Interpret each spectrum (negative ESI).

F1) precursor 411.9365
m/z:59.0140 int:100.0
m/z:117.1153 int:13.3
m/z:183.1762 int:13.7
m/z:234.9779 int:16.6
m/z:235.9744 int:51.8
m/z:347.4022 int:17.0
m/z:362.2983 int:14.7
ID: Unassigned. tR 6.3 min. Energy setting: 40.

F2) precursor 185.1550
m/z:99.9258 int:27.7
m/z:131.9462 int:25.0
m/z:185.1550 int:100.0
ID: Ion formula C11H21O2-; adduct and structure open. A better scan would help confirm this. The spectrum may be mixed. tR 6.3 min. Energy setting: 40.

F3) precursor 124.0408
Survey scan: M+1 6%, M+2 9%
m/z:50.7312 int:23.7
m/z:56.3531 int:21.3
m/z:66.0349 int:38.8 label:C4H4N-
m/z:94.0304 int:100.0 label:C5H4NO-
m/z:101.2288 int:21.9
m/z:102.1710 int:27.3
m/z:124.0405 int:97.5 label:C6H6NO2- precursor
ID: Ion C6H6NO2-, likely [M-H]- of C6H7NO2; structure open. Class: Organooxygen compounds. tR 6.3 min. Energy setting: 40.
Structure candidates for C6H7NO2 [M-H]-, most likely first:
- 5-(hydroxymethyl)-1H-pyrrole-2-carbaldehyde, O=Cc1ccc(CO)[nH]1: 0.33
- 4-(hydroxymethyl)-1H-pyrrole-2-carbaldehyde, O=Cc1cc(CO)c[nH]1: 0.11
- 3-(hydroxymethyl)-1H-pyrrole-2-carbaldehyde, O=Cc1[nH]ccc1CO: 0.03
- something else: 0.53

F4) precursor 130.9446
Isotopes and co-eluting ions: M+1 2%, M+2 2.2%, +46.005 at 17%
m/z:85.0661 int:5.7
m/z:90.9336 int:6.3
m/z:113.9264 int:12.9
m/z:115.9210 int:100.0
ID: Reads as inorganic or metal-containing ion. A better scan would help confirm this. tR 6.3 min. Energy setting: 40.

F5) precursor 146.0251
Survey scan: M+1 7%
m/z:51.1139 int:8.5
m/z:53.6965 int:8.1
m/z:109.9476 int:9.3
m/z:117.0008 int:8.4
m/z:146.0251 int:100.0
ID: Ion formula C8H4NO2-; adduct and structure open. A better scan would help confirm this. tR 6.3 min. Energy setting: 40.

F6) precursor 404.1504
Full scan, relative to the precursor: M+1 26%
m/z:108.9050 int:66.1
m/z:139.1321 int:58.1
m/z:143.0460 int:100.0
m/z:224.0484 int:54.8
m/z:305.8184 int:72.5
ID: Ion formula C16H26N3O7S-; adduct and structure open. A better scan would help confirm this. Much of the strong signal is not assigned to this ion. tR 6.3 min. Energy setting: 40.

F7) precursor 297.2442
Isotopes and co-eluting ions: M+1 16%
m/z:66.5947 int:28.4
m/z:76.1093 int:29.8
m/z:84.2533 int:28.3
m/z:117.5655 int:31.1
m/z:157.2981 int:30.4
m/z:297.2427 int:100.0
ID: Best ion formula, uncertain: C18H33O3-. A better scan would help confirm this. Much of the strong signal is not assigned to this ion. tR 6.3 min. Energy setting: 40.

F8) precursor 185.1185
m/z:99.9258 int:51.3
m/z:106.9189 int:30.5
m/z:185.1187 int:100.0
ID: Best ion formula, uncertain: C10H17O3-. The spectrum may be mixed. tR 6.4 min. Energy setting: 40.

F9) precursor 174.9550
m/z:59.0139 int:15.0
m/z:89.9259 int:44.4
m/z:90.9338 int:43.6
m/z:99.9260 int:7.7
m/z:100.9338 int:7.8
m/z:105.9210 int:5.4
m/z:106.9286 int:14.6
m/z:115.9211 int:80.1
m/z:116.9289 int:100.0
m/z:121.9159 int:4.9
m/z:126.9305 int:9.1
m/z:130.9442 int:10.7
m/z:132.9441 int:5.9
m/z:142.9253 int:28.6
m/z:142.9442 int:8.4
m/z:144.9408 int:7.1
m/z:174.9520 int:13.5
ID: Reads as inorganic or metal-containing ion. The spectrum may be mixed. tR 6.4 min. Energy setting: 40.

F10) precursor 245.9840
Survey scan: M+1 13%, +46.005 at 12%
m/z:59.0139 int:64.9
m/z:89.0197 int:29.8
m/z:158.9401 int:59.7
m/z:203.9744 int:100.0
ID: Reads as inorganic or metal-containing ion. tR 6.4 min. Energy setting: 40.

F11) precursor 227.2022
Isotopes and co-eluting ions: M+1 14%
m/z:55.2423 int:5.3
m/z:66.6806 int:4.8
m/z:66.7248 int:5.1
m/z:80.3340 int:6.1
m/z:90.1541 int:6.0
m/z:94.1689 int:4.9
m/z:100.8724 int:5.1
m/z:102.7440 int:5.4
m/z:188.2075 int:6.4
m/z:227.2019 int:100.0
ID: Best ion formula, uncertain: C14H27O2-. A better scan would help confirm this. tR 6.4 min. Energy setting: 40.

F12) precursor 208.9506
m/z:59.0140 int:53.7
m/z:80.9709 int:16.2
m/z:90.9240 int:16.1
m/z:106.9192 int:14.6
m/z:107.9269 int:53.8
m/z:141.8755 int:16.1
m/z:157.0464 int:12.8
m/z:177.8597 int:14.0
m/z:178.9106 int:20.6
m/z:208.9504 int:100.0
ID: Reads as inorganic or metal-containing ion. tR 6.5 min. Energy setting: 40.

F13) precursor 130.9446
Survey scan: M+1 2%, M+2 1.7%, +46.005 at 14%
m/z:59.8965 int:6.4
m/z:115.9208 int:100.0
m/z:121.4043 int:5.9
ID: Reads as inorganic or metal-containing ion. A better scan would help confirm this. tR 6.5 min. Energy setting: 40.

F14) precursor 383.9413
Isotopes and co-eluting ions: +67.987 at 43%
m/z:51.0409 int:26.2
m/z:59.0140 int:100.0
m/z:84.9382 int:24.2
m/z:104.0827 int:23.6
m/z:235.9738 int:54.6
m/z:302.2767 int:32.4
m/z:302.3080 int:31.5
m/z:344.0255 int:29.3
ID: No annotation. tR 6.5 min. Energy setting: 40.

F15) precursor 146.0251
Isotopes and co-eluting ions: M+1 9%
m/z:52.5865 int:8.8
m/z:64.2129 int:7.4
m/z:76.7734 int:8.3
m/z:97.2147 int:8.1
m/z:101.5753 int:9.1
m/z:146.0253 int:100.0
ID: Ion formula C8H4NO2-; adduct and structure open. A better scan would help confirm this. tR 6.5 min. Energy setting: 40.

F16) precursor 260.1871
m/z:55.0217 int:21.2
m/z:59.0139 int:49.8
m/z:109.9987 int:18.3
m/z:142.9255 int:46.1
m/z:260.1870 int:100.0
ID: Best ion formula, uncertain: C13H26NO4-. The spectrum may be mixed. tR 6.5 min. Energy setting: 40.

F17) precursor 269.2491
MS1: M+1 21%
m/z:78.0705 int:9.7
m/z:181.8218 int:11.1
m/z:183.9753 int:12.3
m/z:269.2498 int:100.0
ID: Ion formula C17H33O2-; adduct and structure open. tR 6.5 min. Energy setting: 40.

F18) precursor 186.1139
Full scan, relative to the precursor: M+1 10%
m/z:59.0138 int:5.6 label:C2H3O2-
m/z:97.0659 int:8.4 label:C6H9O-
m/z:123.0817 int:5.1 label:C8H11O-
m/z:125.0976 int:100.0 label:C8H13O-
m/z:142.1240 int:7.0 label:C8H16NO-
m/z:159.0146 int:3.5
m/z:169.0875 int:4.3 label:C9H13O3-
m/z:186.1140 int:91.2 label:C9H16NO3- precursor
ID: Tentatively 9-amino-9-oxononanoic acid, NC(=O)CCCCCCCC(=O)O (C9H17NO3, [M-H]-). tR 6.6 min. Energy setting: 40.
Structure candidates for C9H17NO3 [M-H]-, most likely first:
- 9-amino-9-oxononanoic acid, NC(=O)CCCCCCCC(=O)O: 0.60
- 8-amino-2-methyl-8-oxooctanoic acid, CC(CCCCCC(N)=O)C(=O)O: 0.04
- something else: 0.36

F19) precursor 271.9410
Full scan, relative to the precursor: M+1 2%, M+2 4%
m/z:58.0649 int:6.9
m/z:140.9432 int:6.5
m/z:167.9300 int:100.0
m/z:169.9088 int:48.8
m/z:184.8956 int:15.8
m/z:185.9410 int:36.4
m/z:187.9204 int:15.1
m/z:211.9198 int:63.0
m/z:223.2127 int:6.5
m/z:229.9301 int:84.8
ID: Reads as inorganic or metal-containing ion. tR 6.6 min. Energy setting: 40.

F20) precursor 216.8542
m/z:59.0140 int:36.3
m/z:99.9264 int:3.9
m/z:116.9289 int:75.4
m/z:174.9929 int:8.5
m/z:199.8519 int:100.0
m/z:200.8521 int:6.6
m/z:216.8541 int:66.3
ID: Reads as inorganic or metal-containing ion. tR 6.6 min. Energy setting: 40.

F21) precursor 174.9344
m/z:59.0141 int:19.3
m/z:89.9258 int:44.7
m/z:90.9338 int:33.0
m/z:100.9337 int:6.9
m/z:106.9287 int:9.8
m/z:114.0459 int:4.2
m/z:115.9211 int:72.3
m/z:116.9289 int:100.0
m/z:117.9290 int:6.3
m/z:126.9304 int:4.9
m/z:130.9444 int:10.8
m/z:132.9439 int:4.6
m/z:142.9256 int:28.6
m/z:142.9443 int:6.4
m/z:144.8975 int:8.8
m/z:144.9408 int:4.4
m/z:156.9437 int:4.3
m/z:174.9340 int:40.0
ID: Reads as inorganic or metal-containing ion. The spectrum may be mixed. tR 6.6 min. Energy setting: 40.

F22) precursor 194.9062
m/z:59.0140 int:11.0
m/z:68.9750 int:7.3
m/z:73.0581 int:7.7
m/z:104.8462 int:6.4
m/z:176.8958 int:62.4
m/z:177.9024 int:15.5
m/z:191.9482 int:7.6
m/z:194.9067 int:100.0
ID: Reads as inorganic or metal-containing ion. tR 6.6 min. Energy setting: 40.

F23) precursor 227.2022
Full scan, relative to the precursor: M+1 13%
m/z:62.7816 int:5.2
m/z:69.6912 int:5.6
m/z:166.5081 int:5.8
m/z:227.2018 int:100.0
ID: Best ion formula, uncertain: C14H27O2-. A better scan would help confirm this. tR 6.6 min. Energy setting: 40.

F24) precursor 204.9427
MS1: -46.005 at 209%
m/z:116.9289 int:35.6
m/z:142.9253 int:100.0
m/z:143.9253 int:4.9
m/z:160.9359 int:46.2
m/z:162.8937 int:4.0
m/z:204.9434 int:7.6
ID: Reads as inorganic or metal-containing ion. tR 6.6 min. Energy setting: 40.

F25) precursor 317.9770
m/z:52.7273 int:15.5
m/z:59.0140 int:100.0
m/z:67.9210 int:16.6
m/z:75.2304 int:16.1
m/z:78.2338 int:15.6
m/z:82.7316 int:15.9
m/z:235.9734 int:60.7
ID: Probably not a sample metabolite as such: salt cluster ion, C6H11NO8PNaK-. A better scan would help confirm this. tR 6.6 min. Energy setting: 40.

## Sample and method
Organism: Mus musculus
MS platform: Thermo Q Exactive HF hybrid Orbitrap
Sample metadata: genotype: wild type; material: anterior cingulate cortex; strain: FVB129 (wild-type control for FMR1); sample source: Anterior Cingulate Cortex; chromatography: Reversed phase; Thermo Hypersil GOLD aQ (100 x 2.1mm,1.9um)
Title: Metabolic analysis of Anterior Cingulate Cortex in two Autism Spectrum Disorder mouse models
